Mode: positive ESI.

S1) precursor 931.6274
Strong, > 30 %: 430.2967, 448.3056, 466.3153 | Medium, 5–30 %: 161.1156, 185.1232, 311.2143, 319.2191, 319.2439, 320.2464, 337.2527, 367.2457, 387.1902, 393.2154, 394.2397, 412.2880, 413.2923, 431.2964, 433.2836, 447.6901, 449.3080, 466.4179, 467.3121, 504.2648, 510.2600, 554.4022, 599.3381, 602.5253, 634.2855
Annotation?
Tentative composition C52H87N2O12+. A better scan would help confirm this. It comes off at 315 s.
Peak assignments: 634.2855 C32H44NO12+; 602.5253 C42H68NO+; 599.3381 C31H51O11+; 554.4022 C31H56NO7+; 510.2600 C33H36NO4+; 504.2648 C38H34N+; 466.3153 C26H44NO6+; 448.3056 C26H42NO5+; 433.2836 C28H37N2O2+; 431.2964 C23H43O7+; 430.2967 C29H38N2O+•; 412.2880 C19H42NO8+; 394.2397 C18H36NO8+; 393.2154 C24H29N2O3+; 387.1902 C21H27N2O5+; 367.2457 C21H35O5+; 337.2527 C24H33O+; 311.2143 C13H31N2O6+; 161.1156 C8H17O3+

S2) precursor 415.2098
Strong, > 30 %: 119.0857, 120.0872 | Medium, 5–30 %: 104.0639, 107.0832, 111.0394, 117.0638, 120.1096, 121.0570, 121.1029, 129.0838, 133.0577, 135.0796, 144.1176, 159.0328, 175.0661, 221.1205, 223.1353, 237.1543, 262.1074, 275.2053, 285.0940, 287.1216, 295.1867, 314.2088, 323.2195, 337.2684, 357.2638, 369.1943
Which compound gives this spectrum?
Ion formula C24H31O6+; adduct and structure open. A better scan would help confirm this. Much of the strong signal is not assigned to this ion. It comes off at 309 s.

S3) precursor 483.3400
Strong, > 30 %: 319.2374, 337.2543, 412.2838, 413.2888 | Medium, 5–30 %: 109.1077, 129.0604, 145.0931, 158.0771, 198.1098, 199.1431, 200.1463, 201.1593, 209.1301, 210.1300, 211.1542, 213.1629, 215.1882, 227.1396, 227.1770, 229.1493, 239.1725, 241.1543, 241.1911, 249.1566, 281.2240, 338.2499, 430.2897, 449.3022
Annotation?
[M+NH4]+ of C26H43NO6, probably glycocholic acid, CC(CCC(=O)NCC(=O)O)C1CCC2C3C(O)CC4CC(O)CCC4(C)C3CC(O)C12C. It comes off at 314 s.
Ranked candidates for C26H43NO6 [M+NH4]+: glycocholic acid, CC(CCC(=O)NCC(=O)O)C1CCC2C3C(O)CC4CC(O)CCC4(C)C3CC(O)C12C (77%); CC(CCC(=O)NCC(=O)O)C1CCC2C3(O)CCC4CC(O)CCC4(C)C3CC(O)C12C (5%); other (18%)
Peak assignments: 449.3022 C25H41N2O5+ (loss of CH6O); 413.2888 C23H41O6+ (loss of C3H6N2); 412.2838 C26H38NO3+ (loss of H9NO3); 319.2374 C19H31N2O2+; 241.1911 C13H25N2O2+; 241.1543 C12H21N2O3+; 227.1770 C17H23+; 227.1396 C11H19N2O3+; 213.1629 C16H21+; 201.1593 C10H21N2O2+; 199.1431 C10H19N2O2+

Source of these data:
Source given for the study: Homo sapiens
MS platform: maXis
Dose: pH 6.5
Data set: WinCF pH Experiment Dec 2015
Tags: Cystic Fibrosis
